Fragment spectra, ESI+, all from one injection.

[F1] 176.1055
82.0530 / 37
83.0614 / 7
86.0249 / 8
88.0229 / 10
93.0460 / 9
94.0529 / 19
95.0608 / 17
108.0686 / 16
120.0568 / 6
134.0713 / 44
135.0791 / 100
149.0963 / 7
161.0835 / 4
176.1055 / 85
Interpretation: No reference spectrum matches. No formula scored well. Low-mass fragments fit 149.0963 C10H13O+, 134.0713 C7H8N3+. Retention time: 0.1 min.

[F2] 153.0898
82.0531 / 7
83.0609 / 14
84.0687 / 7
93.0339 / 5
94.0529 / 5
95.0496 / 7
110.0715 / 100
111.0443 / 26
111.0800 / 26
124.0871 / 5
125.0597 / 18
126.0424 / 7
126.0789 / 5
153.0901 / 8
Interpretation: Likely formula C9H12O2 ([M+H]+, ion C9H13O2+). Retention time: 0.1 min.

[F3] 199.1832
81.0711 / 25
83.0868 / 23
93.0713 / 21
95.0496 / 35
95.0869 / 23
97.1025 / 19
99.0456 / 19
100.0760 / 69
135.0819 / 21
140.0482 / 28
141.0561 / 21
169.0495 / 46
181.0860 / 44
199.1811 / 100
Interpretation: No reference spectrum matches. No formula scored well. Retention time: 0.1 min.

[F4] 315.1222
105.0337 / 16 = C7H5O+
149.0596 / 100 = C9H9O2+
150.0632 / 17
Interpretation: Likely Diethylene glycol dibenzoate, O=C(OCCOCCOC(=O)c1ccccc1)c1ccccc1 or a close isomer (C18H18O5, [M+H]+). Estimated probability 0.89. Retention time: 0.2 min.
Candidates for C18H18O5 [M+H]+, with the chance of each: Diethylene glycol dibenzoate, O=C(OCCOCCOC(=O)c1ccccc1)c1ccccc1: 42%; none of these: 58%

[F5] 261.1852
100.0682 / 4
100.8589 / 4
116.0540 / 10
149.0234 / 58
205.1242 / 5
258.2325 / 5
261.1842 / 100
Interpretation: Tentative composition C17H25O2+. A better scan would help confirm this. Retention time: 0.2 min.

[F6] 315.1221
105.0338 / 19 = C7H5O+
149.0596 / 100 = C9H9O2+
150.0633 / 13
Interpretation: Likely Diethylene glycol dibenzoate, O=C(OCCOCCOC(=O)c1ccccc1)c1ccccc1 or a close isomer (C18H18O5, [M+H]+). Estimated probability 0.89. Retention time: 0.3 min.
Candidates for C18H18O5 [M+H]+, with the chance of each: Diethylene glycol dibenzoate, O=C(OCCOCCOC(=O)c1ccccc1)c1ccccc1: 42%; none of these: 58%

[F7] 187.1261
83.0868 / 18
88.0221 / 100 = C3H6NS+ (C6H13N lost)
95.0867 / 6
103.9951 / 3
109.0659 / 4
125.0248 / 4
142.0693 / 4 = C7H12NS+ (C2H7N lost)
142.1396 / 4
187.1264 / 54 = C9H19N2S+ (precursor)
Interpretation: [M+H]+ of C9H18N2S, probably 3-cyclohexyl-1,1-dimethylthiourea, CN(C)C(=S)NC1CCCCC1. A better scan would help confirm this. Estimated probability 0.71. Retention time: 0.5 min.
Candidates for C9H18N2S [M+H]+, with the chance of each: 3-cyclohexyl-1,1-dimethylthiourea, CN(C)C(=S)NC1CCCCC1: 71%; none of these: 29%

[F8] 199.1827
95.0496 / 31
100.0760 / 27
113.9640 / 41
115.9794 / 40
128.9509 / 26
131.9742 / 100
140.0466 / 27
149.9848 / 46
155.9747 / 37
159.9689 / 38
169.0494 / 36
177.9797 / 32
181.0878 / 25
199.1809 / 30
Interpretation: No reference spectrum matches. No formula scored well. Low-mass fragments fit 100.0760 C5H10NO+. Retention time: 0.5 min.

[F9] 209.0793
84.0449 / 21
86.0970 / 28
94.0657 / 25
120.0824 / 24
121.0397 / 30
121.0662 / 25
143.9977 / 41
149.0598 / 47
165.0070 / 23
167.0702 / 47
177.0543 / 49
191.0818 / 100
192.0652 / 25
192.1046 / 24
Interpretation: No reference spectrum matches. No formula scored well. Losses from the precursor: CH4O to 177.0543. Low-mass fragments fit 84.0449 C4H6NO+. Retention time: 0.5 min.

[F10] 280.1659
112.0520 / 8
115.0868 / 100 = C5H11N2O+
116.0710 / 15 = C5H10NO2+
120.0809 / 91 = C8H10N+
136.0634 / 41 = C7H8N2O+•
136.0772 / 28
149.0255 / 13
150.0773 / 20
166.0889 / 10
174.9688 / 19
186.9715 / 10
253.0006 / 14
263.1383 / 31 = C14H19N2O3+ (NH3 lost)
280.1638 / 14 = C14H22N3O3+ (precursor)
Interpretation: Tentative composition C14H22N3O3+. A better scan would help confirm this. Estimated probability 0.70. Retention time: 0.5 min.

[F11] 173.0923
84.0813 / 15 = C5H10N+ (C2H3NO3 lost)
84.9602 / 15
90.9037 / 15
99.0444 / 22 = C5H7O2+ (C2H6N2O lost)
100.0760 / 15 = C5H10NO+ (C2H3NO2 lost)
100.9914 / 10
112.0759 / 100 = C6H10NO+ (CH3NO2 lost)
119.0017 / 8
130.0864 / 11 = C6H12NO2+ (HNCO lost)
131.9298 / 10
141.9955 / 9
149.9402 / 35
151.9396 / 15
165.0068 / 10
Interpretation: Likely formula C7H12N2O3 ([M+H]+, ion C7H13N2O3+). Estimated probability 0.82. Retention time: 0.5 min.

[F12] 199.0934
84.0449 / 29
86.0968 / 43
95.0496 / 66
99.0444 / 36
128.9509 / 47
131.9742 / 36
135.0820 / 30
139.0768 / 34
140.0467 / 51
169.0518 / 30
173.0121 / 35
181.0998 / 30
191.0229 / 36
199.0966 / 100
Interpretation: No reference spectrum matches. No formula scored well. Retention time: 0.5 min.

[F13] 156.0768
83.0609 / 4
95.0607 / 6 = C5H7N2+ (CH3NO2 lost)
97.0289 / 3
97.0652 / 13
99.0444 / 3
106.9922 / 3
110.0716 / 100 = C5H8N3+ histidine immonium
111.0747 / 5
111.0808 / 6
113.9638 / 4
115.9643 / 3
125.0027 / 7
139.0754 / 6
156.0766 / 21 = C6H10N3O2+ (precursor)
Interpretation: [M+H]+ of C6H9N3O2, probably histidine, NC(Cc1c[nH]cn1)C(=O)O. Class: Carboxylic acids and derivatives. Estimated probability 0.77. Retention time: 0.5 min.
Candidates for C6H9N3O2 [M+H]+, with the chance of each: histidine, NC(Cc1c[nH]cn1)C(=O)O: 77%; 2-(2-amino-1H-imidazol-5-yl)propanoic acid, CC(C(=O)O)c1cnc(N)[nH]1: 4%; none of these: 19%

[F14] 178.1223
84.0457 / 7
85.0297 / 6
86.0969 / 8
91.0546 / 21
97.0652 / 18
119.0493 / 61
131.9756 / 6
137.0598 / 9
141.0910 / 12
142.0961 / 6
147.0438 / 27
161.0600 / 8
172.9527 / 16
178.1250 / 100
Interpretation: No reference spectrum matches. No formula scored well. Losses from the precursor: C3H9N to 119.0493. Low-mass fragments fit 97.0652 C6H9O+, 91.0546 C7H7+, 86.0969 C5H12N+. Retention time: 0.5 min.

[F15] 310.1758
120.0809 / 17 = C8H10N+
136.0757 / 23 = C8H10NO+
165.0545 / 18 = C9H9O3+
166.0861 / 8 = C9H12NO2+
182.0809 / 18 = C9H12NO3+
219.1492 / 12 = C13H19N2O+ (C2H5NO3 lost)
237.1595 / 18 = C13H21N2O2+ (C2H3NO2 lost)
246.1596 / 12 = C14H20N3O+ (CH2O2 + H2O lost)
264.1702 / 44 = C14H22N3O2+ (CH2O2 lost)
265.0047 / 14
265.1746 / 8
286.9847 / 8
287.9871 / 9
310.1755 / 100 = C15H24N3O4+ (precursor)
Interpretation: Likely formula C15H23N3O4 ([M+H]+, ion C15H24N3O4+). Estimated probability 0.74. Retention time: 0.6 min.
Candidates for C15H23N3O4 [M+H]+, with the chance of each: H-Lys-Tyr-OH, NCCCCC(N)C(=O)NC(Cc1ccc(O)cc1)C(=O)O: 13%; tyrosyllysine, NCCCCC(NC(=O)C(N)Cc1ccc(O)cc1)C(=O)O: 3%; none of these: 84%

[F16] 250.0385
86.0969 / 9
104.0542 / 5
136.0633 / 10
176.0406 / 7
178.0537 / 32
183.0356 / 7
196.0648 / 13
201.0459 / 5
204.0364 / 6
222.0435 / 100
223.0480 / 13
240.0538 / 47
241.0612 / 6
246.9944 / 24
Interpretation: Probably not a sample metabolite as such: calcium adduct ion, CaC10H12NO4+. Estimated probability 0.76. Retention time: 0.6 min.

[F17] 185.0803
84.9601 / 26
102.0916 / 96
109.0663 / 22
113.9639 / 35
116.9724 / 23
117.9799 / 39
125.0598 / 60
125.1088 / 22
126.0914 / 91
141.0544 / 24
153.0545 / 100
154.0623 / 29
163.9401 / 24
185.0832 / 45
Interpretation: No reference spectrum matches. No formula scored well. Losses from the precursor: CH4O to 153.0545, C2H4O2 to 125.0598. Low-mass fragments fit 153.0545 C8H9O3+, 125.0598 C7H9O2+. Retention time: 0.6 min.

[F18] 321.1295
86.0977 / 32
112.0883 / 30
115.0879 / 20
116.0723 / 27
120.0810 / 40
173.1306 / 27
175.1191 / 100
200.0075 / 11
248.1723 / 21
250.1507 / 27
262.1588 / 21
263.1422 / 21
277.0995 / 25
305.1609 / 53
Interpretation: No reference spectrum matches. No formula scored well. Low-mass fragments fit 120.0810 C8H10N+. Retention time: 0.6 min.

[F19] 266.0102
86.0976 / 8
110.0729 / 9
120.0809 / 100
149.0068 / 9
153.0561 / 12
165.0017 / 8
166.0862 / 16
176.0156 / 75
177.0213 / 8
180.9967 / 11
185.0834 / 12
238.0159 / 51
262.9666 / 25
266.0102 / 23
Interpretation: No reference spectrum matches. No formula scored well. Losses from the precursor: CO to 238.0159. Retention time: 0.6 min.

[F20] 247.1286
84.0449 / 15 = C4H6NO+
86.0969 / 100 = C5H12N+
88.0398 / 35 = C3H6NO2+
115.0868 / 16 = C5H11N2O+
118.0864 / 39 = C5H12NO2+
124.0885 / 22
132.1019 / 68 = C6H14NO2+
141.1040 / 33
166.0861 / 35 = C9H12NO2+ (CH7NO3 lost)
187.1077 / 24 = C8H15N2O3+ (C2H4O2 lost)
201.1231 / 74 = C9H17N2O3+ (CH2O2 lost)
212.0916 / 37 = C10H14NO4+ (H2O + NH3 lost)
229.1219 / 16
247.1318 / 21 = C10H19N2O5+ (precursor)
Interpretation: Likely formula C10H18N2O5 ([M+H]+, ion C10H19N2O5+). Class: Carboxylic acids and derivatives. Estimated probability 0.99. Retention time: 0.6 min.
Candidates for C10H18N2O5 [M+H]+, with the chance of each: aspartylleucine, CC(C)CC(NC(=O)C(N)CC(=O)O)C(=O)O: 30%; Asp-Ile, CCC(C)C(NC(=O)C(N)CC(=O)O)C(=O)O: 23%; none of these: 47%

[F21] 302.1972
84.0820 / 12
86.0969 / 57 = C5H12N+
102.0917 / 58 = C5H12NO+
110.0714 / 17
116.0722 / 12
123.0457 / 12
123.1170 / 17 = C9H15+
132.1037 / 11
137.0596 / 51 = C8H9O2+
151.0389 / 40 = C8H7O3+
162.0761 / 13 = C6H12NO4+
201.1260 / 10
202.1072 / 42 = C9H16NO4+
302.1959 / 100 = C15H28NO5+ (precursor)
Interpretation: Tentatively CC1(C)CC(OC(=O)CCC(=O)O)CC(C)(C)N1CCO (C15H27NO5, [M+H]+). A better scan would help confirm this. Estimated probability 0.64. Retention time: 0.6 min.
Candidates for C15H27NO5 [M+H]+, with the chance of each: CC1(C)CC(OC(=O)CCC(=O)O)CC(C)(C)N1CCO: 64%; none of these: 36%

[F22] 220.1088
82.0656 / 17 = C5H8N+
86.0969 / 37
90.0554 / 16 = C3H8NO2+
94.0655 / 21 = C6H8N+
95.0608 / 67 = C5H7N2+
130.0651 / 8 = C9H8N+ (C2H6N2O2 lost)
132.0809 / 11 = C9H10N+ (C2H4N2O2 lost)
132.1019 / 49
133.1055 / 8
158.0599 / 13 = C10H8NO+ (CH6N2O lost)
173.1283 / 27
175.0865 / 46 = C10H11N2O+ (CH3NO lost)
176.1181 / 100 = C10H14N3+ (CO2 lost)
177.1216 / 13
Interpretation: Likely formula C11H13N3O2 ([M+H]+, ion C11H14N3O2+). Estimated probability 0.78. Retention time: 0.6 min.

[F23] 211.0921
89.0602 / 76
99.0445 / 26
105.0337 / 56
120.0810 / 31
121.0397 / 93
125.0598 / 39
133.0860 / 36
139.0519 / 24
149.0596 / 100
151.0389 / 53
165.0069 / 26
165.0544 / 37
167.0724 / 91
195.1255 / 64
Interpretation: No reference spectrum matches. No formula scored well. Low-mass fragments fit 133.0860 C6H13O3+, 120.0810 C8H10N+. Retention time: 0.7 min.

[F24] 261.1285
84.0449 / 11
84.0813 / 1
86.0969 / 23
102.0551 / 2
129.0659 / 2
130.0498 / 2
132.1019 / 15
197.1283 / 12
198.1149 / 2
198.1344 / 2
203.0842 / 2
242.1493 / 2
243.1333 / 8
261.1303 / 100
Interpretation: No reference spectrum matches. No formula scored well. Low-mass fragments fit 132.1019 C6H14NO2+, 130.0498 C5H8NO3+, 129.0659 C5H9N2O2+, 102.0551 C4H8NO2+, 86.0969 C5H12N+, 84.0813 C5H10N+, 84.0449 C4H6NO+. Retention time: 0.7 min.

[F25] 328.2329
86.0976 / 7
89.0602 / 91 = C4H9O2+
132.0825 / 8
133.0859 / 68 = C6H13O3+
134.0901 / 7
177.1146 / 21 = C11H15NO+•
215.0671 / 27
264.1266 / 9
265.0056 / 12
283.1747 / 100 = C12H27O7+ (C2H7N lost)
284.1782 / 14
292.1223 / 12
310.1338 / 19
328.2365 / 7 = C14H34NO7+ (precursor)
Interpretation: Ion formula C14H34NO7+; adduct and structure open. Class: Organooxygen compounds. A better scan would help confirm this. Estimated probability 0.91. Retention time: 0.7 min.

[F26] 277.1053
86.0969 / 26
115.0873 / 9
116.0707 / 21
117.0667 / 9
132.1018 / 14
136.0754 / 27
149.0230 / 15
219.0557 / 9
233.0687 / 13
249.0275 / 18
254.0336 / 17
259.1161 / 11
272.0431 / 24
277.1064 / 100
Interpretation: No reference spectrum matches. No formula scored well. Low-mass fragments fit 132.1018 C6H14NO2+, 116.0707 C5H10NO2+, 115.0873 C5H11N2O+, 86.0969 C5H12N+. Retention time: 0.7 min.

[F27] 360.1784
85.0289 / 41 = C4H5O2+
86.0969 / 100
88.0407 / 16
127.0402 / 13
132.1031 / 16
145.0513 / 22
163.0767 / 7
181.0516 / 19 = C12H7NO+•
185.0575 / 9
185.1646 / 27
207.0337 / 9
230.0797 / 8
265.0085 / 17
301.1427 / 21 = C18H21O4+ (C2H5NO lost)
Interpretation: Tentative composition C20H26NO5+. A better scan would help confirm this. Estimated probability 0.62. Retention time: 0.7 min.

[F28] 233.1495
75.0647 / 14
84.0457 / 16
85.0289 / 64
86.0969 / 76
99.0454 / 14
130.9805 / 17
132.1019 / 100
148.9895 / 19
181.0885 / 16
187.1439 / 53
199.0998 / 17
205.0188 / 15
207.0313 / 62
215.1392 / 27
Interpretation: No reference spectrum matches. No formula scored well. Losses from the precursor: H2O to 215.1392, CH2O2 to 187.1439. Low-mass fragments fit 132.1019 C6H14NO2+, 86.0969 C5H12N+, 85.0289 C4H5O2+. Retention time: 0.7 min.

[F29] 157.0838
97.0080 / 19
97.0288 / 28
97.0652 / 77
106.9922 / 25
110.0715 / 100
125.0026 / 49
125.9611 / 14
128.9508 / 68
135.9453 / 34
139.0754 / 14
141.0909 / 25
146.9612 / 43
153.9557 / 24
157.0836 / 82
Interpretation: Tentative composition C6H14NaO3+. The call may need more than this one scan. Some main peaks are unassigned, so the spectrum may be mixed. Retention time: 0.7 min.

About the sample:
Listed for the study as a whole: Homo sapiens, environmental samples
Instrument: Orbitrap (Q-Exactive)
Study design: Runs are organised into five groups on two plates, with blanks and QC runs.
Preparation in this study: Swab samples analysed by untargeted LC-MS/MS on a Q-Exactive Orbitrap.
Material: swab
